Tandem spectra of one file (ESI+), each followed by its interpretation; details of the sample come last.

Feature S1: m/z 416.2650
67.0548;439 "C5H7+"
81.0702;319 "C6H9+"
83.0857;330 "C6H11+"
93.0700;335 "C7H9+"
95.0855;310 "C7H11+"
97.1014;542 "C7H13+"
107.0494;304 "C7H7O+"
109.0651;297 "C7H9O+"
119.0858;321 "C9H11+"
121.0651;410 "C8H9O+"
125.0962;679 "C8H13O+"
130.1230;535
135.0804;364 "C9H11O+"
159.0809;378 "C11H11O+"
167.0706;999 "C9H11O3+"
181.0495;444 "C9H9O4+"
189.1128;497 "C9H17O4+"
289.1801;329 "C18H25O3+ loss of C3H13NO4"
Tentative composition C21H38NO7+. Retention time: 3.2 min.

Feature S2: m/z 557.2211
145.0285;39 "C9H5O2+"
177.0548;129 "C10H9O3+"
195.0630;494 "C8H12NaO4+"
213.0737;199 "C8H14NaO5+"
281.0995;691 "C12H18NaO6+"
284.2212;106
299.1097;345 "C12H20NaO7+"
367.1367;329 "C16H24NaO8+ loss of C8H14O5"
385.1482;229
453.1754;128
471.1829;111 "C20H32NaO11+ loss of C4H6O2"
557.2213;999 "precursor"
[M+Na]+ of C24H38O13, probably CC(O)CC(=O)OC(C)CC(=O)OC(C)CC(=O)OC(C)CC(=O)OC(C)CC(=O)OC(C)CC(=O)O. Likely class: Carboxylic acids and derivatives. Retention time: 3.3 min.
Ranked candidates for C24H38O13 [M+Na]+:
  0.78 CC(O)CC(=O)OC(C)CC(=O)OC(C)CC(=O)OC(C)CC(=O)OC(C)CC(=O)OC(C)CC(=O)O
  0.22 none of these

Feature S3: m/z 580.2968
59.0497;195 "C3H7O+"
69.0339;999 "C4H5O+"
71.0494;59 "C4H7O+"
87.0443;240 "C4H7O2+"
89.0599;428
91.0547;65 "C7H7+"
109.1014;67 "C8H13+"
133.0862;174
137.0600;72 "C8H9O2+"
147.0448;231 "C9H7O2+"
155.0706;569 "C8H11O3+"
173.0809;76 "C8H13O4+"
177.0555;59 "C10H9O3+"
191.0916;58 "C8H15O5+"
229.1454;59
241.1063;170
259.1179;220
345.1579;77 "C18H27NaO3P+"
Tentative composition C28H48NNaO8P+. Another ion of the same compound would help confirm this. Retention time: 3.3 min.

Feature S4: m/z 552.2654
69.0339;999 "C4H5O+"
87.0442;141 "C4H7O2+"
147.0444;41 "C9H7O2+"
155.0705;413 "C8H11O3+"
173.0813;88 "C8H13O4+"
191.0915;48 "C8H15O5+"
259.1175;104 "C12H19O6+"
345.1548;55 "C16H25O8+"
[M+NH4]+ of C24H38O13, probably CC(O)CC(=O)OC(C)CC(=O)OC(C)CC(=O)OC(C)CC(=O)OC(C)CC(=O)OC(C)CC(=O)O. Likely class: Carboxylic acids and derivatives. Retention time: 3.3 min.
Ranked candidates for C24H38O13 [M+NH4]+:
  0.79 CC(O)CC(=O)OC(C)CC(=O)OC(C)CC(=O)OC(C)CC(=O)OC(C)CC(=O)OC(C)CC(=O)O
  0.21 none of these

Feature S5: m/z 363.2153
55.0548;39 "C4H7+"
69.0339;44 "C4H5O+"
69.0703;51 "C5H9+"
81.0702;77 "C6H9+"
93.0701;42 "C7H9+"
95.0857;57 "C7H11+"
97.1015;40 "C7H13+"
107.0857;60 "C8H11+"
109.1012;41 "C8H13+"
115.0757;39 "C6H11O2+"
119.0859;40 "C9H11+"
125.0963;57 "C8H13O+"
135.0806;37 "C9H11O+"
137.0965;44 "C9H13O+"
147.1170;36 "C11H15+"
271.1697;37 "C18H23O2+ loss of C3H8O3"
289.1797;182 "C18H25O3+ loss of C3H6O2"
363.2154;999 "precursor"
Tentative composition C21H31O5+. Retention time: 3.3 min.

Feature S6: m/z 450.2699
55.0548;86 "C4H7+"
59.0609;68
69.0339;166 "C4H5O+"
81.0701;60 "C6H9+"
83.0494;999 "C5H7O+"
87.0442;78 "C4H7O2+"
95.0857;63 "C7H11+"
101.0598;757 "C5H9O2+"
109.1015;57 "C8H13+"
119.0706;62 "C5H11O3+"
169.0860;198 "C9H13O3+"
177.0544;63 "C10H9O3+"
183.1019;196 "C10H15O3+"
187.0970;138 "C9H15O4+"
201.1122;176 "C10H17O4+"
219.1233;111 "C10H19O5+"
287.1479;85 "C14H23O6+ loss of C7H17NO3"
305.1597;57 "C14H25O7+ loss of C7H15NO2"
C21H40NO9+; most likely C21H36O9 as [M+NH4]+. No structure assigned. Retention time: 3.3 min.

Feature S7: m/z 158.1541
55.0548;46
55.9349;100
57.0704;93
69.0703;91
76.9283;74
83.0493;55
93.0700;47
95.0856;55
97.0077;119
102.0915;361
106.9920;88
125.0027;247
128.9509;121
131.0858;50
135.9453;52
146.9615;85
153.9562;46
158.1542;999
C9H20NO+; most likely C9H19NO as [M+H]+. No structure assigned. Retention time: 3.3 min.

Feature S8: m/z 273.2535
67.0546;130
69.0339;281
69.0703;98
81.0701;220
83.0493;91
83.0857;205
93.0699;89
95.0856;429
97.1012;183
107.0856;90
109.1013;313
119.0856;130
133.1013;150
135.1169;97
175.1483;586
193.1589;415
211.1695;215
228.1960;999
Neutral losses: C2H7N to 228.1960. Small ions: 109.1013 C8H13+, 97.1012 C7H13+, 95.0856 C7H11+, 83.0857 C6H11+, 69.0703 C5H9+, 69.0339 C4H5O+, 67.0546 C5H7+. Formula candidates: C15H33N2O2+, score 0.15. Retention time: 3.3 min.

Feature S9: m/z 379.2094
67.0546;38 "C5H7+"
69.0702;37 "C5H9+"
74.0967;29
81.0703;60 "C6H9+"
83.0858;32 "C6H11+"
93.0699;36 "C7H9+"
95.0493;30 "C6H7O+"
95.0857;57 "C7H11+"
97.0647;33 "C6H9O+"
107.0857;47 "C8H11+"
109.0650;34 "C7H9O+"
109.1013;47 "C8H13+"
119.0858;34 "C9H11+"
121.1012;41 "C9H13+"
133.1014;36 "C10H13+"
250.1421;37
361.2003;27 "C21H29O5+ loss of H2O"
379.2097;999 "precursor"
Tentative composition C21H31O6+. Retention time: 3.3 min.

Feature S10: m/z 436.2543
67.0547;161 "C5H7+"
69.0339;499 "C4H5O+"
81.0702;147 "C6H9+"
83.0493;276 "C5H7O+"
87.0443;131 "C4H7O2+"
93.0700;86 "C7H9+"
95.0855;105 "C7H11+"
101.0599;260 "C5H9O2+"
109.1014;319 "C8H13+"
119.0703;146 "C5H11O3+"
119.0857;83 "C9H11+"
155.0706;167 "C8H11O3+"
155.1064;119 "C9H15O2+"
169.0864;145 "C9H13O3+"
173.1175;300 "C9H17O3+"
187.0973;106 "C9H15O4+"
205.1076;84 "C9H17O5+"
229.1438;999 "C12H21O4+"
Tentative composition C20H38NO9+. Retention time: 3.3 min.

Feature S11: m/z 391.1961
59.0496;125 "C3H7O+"
67.0546;150 "C5H7+"
69.0339;999 "C4H5O+"
71.0859;143 "C5H11+"
79.0544;116 "C6H7+"
81.0701;258 "C6H9+"
83.0493;441 "C5H7O+"
87.0442;247 "C4H7O2+"
95.0856;209 "C7H11+"
97.0650;288 "C6H9O+"
101.0599;469 "C5H9O2+"
107.0855;113 "C8H11+"
109.0649;150 "C7H9O+"
109.1013;135 "C8H13+"
119.0705;188 "C5H11O3+"
121.1014;130 "C9H13+"
149.0236;807 "C8H5O3+"
155.0702;157 "C8H11O3+"
C18H31O9+; most likely C18H30O9 as [M+H]+. No structure assigned. Retention time: 3.3 min.

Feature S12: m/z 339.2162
62.0605;649
67.0546;281 "C5H7+"
69.0703;256 "C5H9+"
79.0545;237 "C6H7+"
81.0701;389 "C6H9+"
93.0700;361 "C7H9+"
95.0856;404 "C7H11+"
107.0492;231 "C7H7O+"
107.0857;394 "C8H11+"
109.0649;447 "C7H9O+"
109.1013;227 "C8H13+"
121.1014;286 "C9H13+"
139.0757;331 "C8H11O2+"
163.1121;528 "C11H15O+ loss of C8H16O4"
271.1700;233 "C18H23O2+ loss of CH8O3"
289.1802;363 "C18H25O3+ loss of CH6O2"
322.2754;235
339.2146;999 "precursor"
C19H31O5+; most likely C19H30O5 as [M+H]+. No structure assigned. Retention time: 3.4 min.

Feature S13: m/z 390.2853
67.0546;404 "C5H7+"
69.0702;257 "C5H9+"
71.0495;368 "C4H7O+"
79.0544;346 "C6H7+"
81.0701;716 "C6H9+"
93.0700;339 "C7H9+"
95.0856;460 "C7H11+"
97.0649;999 "C6H9O+"
107.0856;351 "C8H11+"
109.0649;536 "C7H9O+"
109.1012;281 "C8H13+"
119.0857;260 "C9H11+"
121.1014;371 "C9H13+"
125.0963;273 "C8H13O+"
131.0858;254 "C10H11+"
145.1014;257 "C11H13+"
149.0235;593 "C8H5O3+"
305.2100;323 "C19H29O3+ loss of CH11NO3"
C20H40NO6+; most likely C20H36O6 as [M+NH4]+. No structure assigned. Retention time: 3.4 min.

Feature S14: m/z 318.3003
55.0548;422 "C4H7+"
69.0338;327 "C4H5O+"
69.0703;276 "C5H9+"
71.0859;291 "C5H11+"
81.0702;434 "C6H9+"
83.0494;960 "C5H7O+"
83.0857;415 "C6H11+"
93.0701;414 "C7H9+"
95.0856;493 "C7H11+"
99.0806;352 "C6H11O+"
101.0599;999 "C5H9O2+"
107.0856;360 "C8H11+"
109.1015;400 "C8H13+"
111.0806;304 "C7H11O+"
115.0755;942 "C6H11O2+"
121.1011;303 "C9H13+ loss of C9H27NO3"
265.1796;483
277.1407;645
Tentative composition C18H40NO3+. Retention time: 3.4 min.

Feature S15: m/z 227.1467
55.0548;56 "C4H7+ loss of C9H16OS"
67.0546;150 "C5H7+ loss of C8H16OS"
69.0703;76 "C5H9+ loss of C8H14OS"
71.0495;599 "C4H7O+ loss of C9H16S"
79.0545;76 "C6H7+ loss of C7H16OS"
81.0702;305 "C6H9+ loss of C7H14OS"
83.0857;113 "C6H11+ loss of C7H12OS"
93.0700;171 "C7H9+ loss of C6H14OS"
95.0856;350 "C7H11+ loss of C6H12OS"
97.0649;62 "C6H9O+ loss of C7H14S"
97.1014;58 "C7H13+ loss of C6H10OS"
107.0856;128 "C8H11+ loss of C5H12OS"
121.1013;85 "C9H13+ loss of C4H10OS"
135.1170;196 "C10H15+ loss of C3H8OS"
149.1328;70 "C11H17+ loss of C2H6OS"
159.1170;67 "C12H15+ loss of CH8OS"
163.1121;129 "C11H15O+ loss of C2H8S"
227.1469;999 "precursor"
C13H23OS+; most likely C13H22OS as [M+H]+. No structure assigned. This scan alone may not settle the call. Retention time: 3.4 min.

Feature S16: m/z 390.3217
67.0547;292 "C5H7+"
71.0496;236 "C4H7O+"
79.0545;270 "C6H7+"
81.0702;907 "C6H9+"
93.0701;349 "C7H9+"
95.0856;372 "C7H11+"
97.0650;318 "C6H9O+"
107.0858;370 "C8H11+"
109.0650;708 "C7H9O+"
119.0857;227 "C9H11+"
121.1015;465 "C9H13+"
131.0859;233 "C10H11+"
149.0236;999
149.0965;310 "C10H13O+"
163.1118;305 "C11H15O+"
191.1073;230 "C12H15O2+ loss of C9H29NO3"
193.1228;355 "C12H17O2+ loss of C9H27NO3"
337.2368;285
C21H44NO5+; most likely C21H40O5 as [M+NH4]+. No structure assigned. Retention time: 3.4 min.

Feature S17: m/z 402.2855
62.0605;999 "C2H8NO+"
67.0546;467 "C5H7+"
79.0544;240 "C6H7+"
81.0702;533 "C6H9+"
93.0701;397 "C7H9+"
95.0855;429 "C7H11+"
105.0701;269 "C8H9+"
107.0857;547 "C8H11+"
109.1014;536 "C8H13+"
119.0857;372 "C9H11+"
121.1013;342 "C9H13+"
133.1008;260 "C10H13+"
198.1492;342 "C11H20NO2+"
229.1431;359 "C12H21O4+ loss of C9H19NO2"
238.1805;690 "C14H24NO2+ loss of C7H16O4"
239.1842;250
275.1999;298 "C18H27O2+ loss of C3H13NO4"
320.2599;325 "C20H34NO2+ loss of CH6O4"
C21H40NO6+; most likely C21H39NO6 as [M+H]+. No structure assigned. Retention time: 3.5 min.

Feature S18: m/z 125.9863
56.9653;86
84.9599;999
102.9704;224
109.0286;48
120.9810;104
Reads as calcium adduct ion (CaC3H4NO2+). Retention time: 3.5 min.

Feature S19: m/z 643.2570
123.1169;63 "C9H15+"
195.0631;714 "C8H12NaO4+"
213.0737;273 "C8H14NaO5+"
216.1234;113
281.0993;999 "C12H18NaO6+"
282.1026;57
299.1101;260 "C12H20NaO7+"
355.1697;46
367.1372;530
368.1410;60
385.1473;279
453.1741;260
471.1854;139
539.2102;78
557.2222;61
643.2587;812 "precursor"
[M+Na]+ of C28H44O15, probably CC(O)CC(=O)OC(C)CC(=O)OC(C)CC(=O)OC(C)CC(=O)OC(C)CC(=O)OC(C)CC(=O)OC(C)CC(=O)O. Retention time: 3.5 min.
Ranked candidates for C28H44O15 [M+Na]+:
  0.79 CC(O)CC(=O)OC(C)CC(=O)OC(C)CC(=O)OC(C)CC(=O)OC(C)CC(=O)OC(C)CC(=O)OC(C)CC(=O)O
  0.21 none of these

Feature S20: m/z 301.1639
55.0548;146 "C4H7+"
83.0494;999 "C5H7O+"
101.0598;466 "C5H9O2+"
Tentative composition C15H25O6+. Retention time: 3.5 min.
Ranked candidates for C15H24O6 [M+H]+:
  0.10 4,8,12-triethyl-1,5,9-trioxacyclododecane-2,6,10-trione, CCC1CC(=O)OC(CC)CC(=O)OC(CC)CC(=O)O1
  0.04 1,7,13-trioxacyclooctadecane-2,8,14-trione, O=C1CCCCOC(=O)CCCCOC(=O)CCCCO1
  0.86 none of these

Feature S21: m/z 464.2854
55.0548;130 "C4H7+"
59.0608;501
81.0703;84 "C6H9+"
83.0493;999 "C5H7O+"
85.0651;44 "C5H9O+"
95.0858;149 "C7H11+"
101.0599;798 "C5H9O2+"
102.0916;42
109.1013;87 "C8H13+"
121.1012;49 "C9H13+"
133.0649;88 "C9H9O+"
140.0686;48
183.1019;365 "C10H15O3+"
201.1117;261 "C10H17O4+"
219.1230;175 "C10H19O5+"
233.1902;95 "C16H25O+"
301.1642;98 "C15H25O6+ loss of C7H17NO3"
319.1761;54 "C15H27O7+ loss of C7H15NO2"
C22H42NO9+; most likely C22H38O9 as [M+NH4]+. No structure assigned. Retention time: 3.5 min.

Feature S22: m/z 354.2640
62.0605;711 "C2H8NO+"
67.0546;93 "C5H7+"
71.0859;120 "C5H11+"
81.0700;120 "C6H9+"
93.0700;82 "C7H9+"
95.0856;82 "C7H11+"
99.0804;78 "C6H11O+"
107.0855;100 "C8H11+"
150.0777;453
196.1335;294 "C11H18NO2+ loss of C9H18O2"
198.1490;90 "C11H20NO2+ loss of C9H16O2"
214.1441;139 "C11H20NO3+ loss of C9H16O"
237.1098;100
275.2002;62 "C18H27O2+ loss of C2H9NO2"
293.2109;274 "C18H29O3+ loss of C2H7NO"
318.2433;195 "C20H32NO2+ loss of 2 H2O"
336.2534;999 "C20H34NO3+ loss of H2O"
337.2558;89
A weak lead: NAE 18:3;O2, C20H35NO4, [M+H]+. Retention time: 3.5 min.

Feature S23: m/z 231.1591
57.0705;107 "C4H9+ loss of C8H14O4"
67.0547;147 "C5H7+ loss of C7H16O4"
69.0703;329 "C5H9+ loss of C7H14O4"
79.0546;105 "C6H7+ loss of C6H16O4"
81.0701;133 "C6H9+ loss of C6H14O4"
83.0857;130 "C6H11+ loss of C6H12O4"
93.0699;143 "C7H9+ loss of C5H14O4"
95.0855;185 "C7H11+ loss of C5H12O4"
97.0649;210 "C6H9O+ loss of C6H14O3"
107.0855;195 "C8H11+ loss of C4H12O4"
109.1011;126 "C8H13+ loss of C4H10O4"
111.0807;79 "C7H11O+ loss of C5H12O3"
121.1016;125 "C9H13+ loss of C3H10O4"
135.1170;999 "C10H15+ loss of C2H8O4"
145.1015;102 "C11H13+ loss of CH10O4"
153.1276;604 "C10H17O+ loss of C2H6O3"
163.1124;180 "C11H15O+ loss of CH8O3"
231.1578;534 "precursor"
Tentatively 11-methoxy-11-oxoundecanoic acid, COC(=O)CCCCCCCCCC(=O)O or a related isomer (C12H22O4, [M+H]+). Retention time: 3.5 min.
Ranked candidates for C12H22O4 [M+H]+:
  0.22 11-methoxy-11-oxoundecanoic acid, COC(=O)CCCCCCCCCC(=O)O
  0.13 Dodecanedioic acid, O=C(O)CCCCCCCCCCC(=O)O
  0.65 none of these

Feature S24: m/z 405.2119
55.0548;129 "C4H7+"
59.0496;130 "C3H7O+"
69.0339;585 "C4H5O+"
83.0494;999 "C5H7O+"
87.0442;182 "C4H7O2+"
95.0856;54 "C7H11+"
101.0599;635 "C5H9O2+"
115.0755;215 "C6H11O2+"
119.0704;127 "C5H11O3+"
169.0861;141 "C9H13O3+"
187.0966;52 "C9H15O4+"
201.1125;63 "C10H17O4+"
Tentative composition C19H33O9+. Retention time: 3.6 min.

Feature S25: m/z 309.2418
67.0546;558 "C5H7+"
69.0703;287 "C5H9+"
71.0859;853 "C5H11+"
79.0545;343 "C6H7+"
81.0701;587 "C6H9+"
83.0858;300 "C6H11+"
93.0700;547 "C7H9+"
95.0856;477 "C7H11+"
97.1013;410 "C7H13+"
99.0805;777 "C6H11O+"
107.0856;537 "C8H11+"
109.1013;376 "C8H13+"
121.1013;346 "C9H13+ loss of C10H20O3"
125.0962;437 "C8H13O+ loss of C11H20O2"
135.1170;369 "C10H15+ loss of C9H18O3"
151.1120;432 "C10H15O+ loss of C9H18O2"
163.1120;296 "C11H15O+ loss of C8H18O2"
277.2161;999 "C18H29O2+ loss of CH4O"
A weak lead: FA 18:3;O methyl ester, C19H32O3, [M+H]+. Retention time: 3.6 min.

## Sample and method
Source given for the study: environmental samples
Instrument: Q Exactive
Preparation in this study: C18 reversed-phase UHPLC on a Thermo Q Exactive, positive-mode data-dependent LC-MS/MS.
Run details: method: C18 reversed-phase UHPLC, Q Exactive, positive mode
Project: EMP 500 Metabolomics
Keywords: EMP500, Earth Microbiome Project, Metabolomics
